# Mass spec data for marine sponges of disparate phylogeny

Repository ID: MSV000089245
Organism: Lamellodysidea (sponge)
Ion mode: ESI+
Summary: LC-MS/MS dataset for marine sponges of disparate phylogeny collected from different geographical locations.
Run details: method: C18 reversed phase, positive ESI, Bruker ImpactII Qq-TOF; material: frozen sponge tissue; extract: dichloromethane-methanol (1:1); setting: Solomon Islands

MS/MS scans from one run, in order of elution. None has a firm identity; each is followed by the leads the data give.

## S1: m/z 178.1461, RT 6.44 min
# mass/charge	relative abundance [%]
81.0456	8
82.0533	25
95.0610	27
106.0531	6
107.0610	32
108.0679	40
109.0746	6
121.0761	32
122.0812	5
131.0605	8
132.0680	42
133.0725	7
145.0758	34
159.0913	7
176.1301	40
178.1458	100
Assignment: By mass alone: 121.0761 C7H9N2+. Formula: undetermined. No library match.

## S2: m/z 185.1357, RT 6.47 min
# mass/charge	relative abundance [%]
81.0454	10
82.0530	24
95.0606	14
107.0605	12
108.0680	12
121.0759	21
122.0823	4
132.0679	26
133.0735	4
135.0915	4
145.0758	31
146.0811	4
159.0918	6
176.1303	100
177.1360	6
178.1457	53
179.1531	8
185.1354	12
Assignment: Formula: undetermined. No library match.

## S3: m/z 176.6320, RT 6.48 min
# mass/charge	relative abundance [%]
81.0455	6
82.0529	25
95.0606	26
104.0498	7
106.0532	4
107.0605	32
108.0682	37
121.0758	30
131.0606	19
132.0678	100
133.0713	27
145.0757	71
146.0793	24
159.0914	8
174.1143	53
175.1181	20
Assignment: Formula: undetermined. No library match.

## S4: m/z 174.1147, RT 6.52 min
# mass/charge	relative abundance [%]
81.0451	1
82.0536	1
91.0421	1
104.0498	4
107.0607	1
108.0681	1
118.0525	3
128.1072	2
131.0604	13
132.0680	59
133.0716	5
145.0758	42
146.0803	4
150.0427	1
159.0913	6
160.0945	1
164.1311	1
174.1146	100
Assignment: Losses from the precursor: C3H6 to 132.0680. By mass alone: 159.0913 C10H11N2+, 145.0758 C9H9N2+, 131.0604 C8H7N2+, 104.0498 C7H6N+. Formula: undetermined. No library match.

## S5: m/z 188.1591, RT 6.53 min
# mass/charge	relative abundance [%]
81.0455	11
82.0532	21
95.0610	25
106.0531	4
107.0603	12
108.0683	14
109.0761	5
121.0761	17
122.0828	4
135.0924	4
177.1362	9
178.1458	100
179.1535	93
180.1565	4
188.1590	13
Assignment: Formula: undetermined. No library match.

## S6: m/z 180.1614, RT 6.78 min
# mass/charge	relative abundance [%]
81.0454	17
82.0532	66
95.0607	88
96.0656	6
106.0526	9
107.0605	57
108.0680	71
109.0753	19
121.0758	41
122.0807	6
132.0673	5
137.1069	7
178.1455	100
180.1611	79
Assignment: By mass alone: 137.1069 C8H13N2+, 109.0753 C6H9N2+. Formula: undetermined. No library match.

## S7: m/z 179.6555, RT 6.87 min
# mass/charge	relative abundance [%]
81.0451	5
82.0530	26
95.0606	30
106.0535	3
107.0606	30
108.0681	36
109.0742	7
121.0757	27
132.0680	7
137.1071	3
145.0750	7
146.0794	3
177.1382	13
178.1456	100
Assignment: Formula: undetermined. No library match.

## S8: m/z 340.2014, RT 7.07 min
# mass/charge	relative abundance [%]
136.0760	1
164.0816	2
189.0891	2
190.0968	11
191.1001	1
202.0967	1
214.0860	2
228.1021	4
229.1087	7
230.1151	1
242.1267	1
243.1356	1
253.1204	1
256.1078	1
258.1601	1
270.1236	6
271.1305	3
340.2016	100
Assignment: Best ion formula, uncertain: C20H26N3O2+. This scan alone may not settle the call.
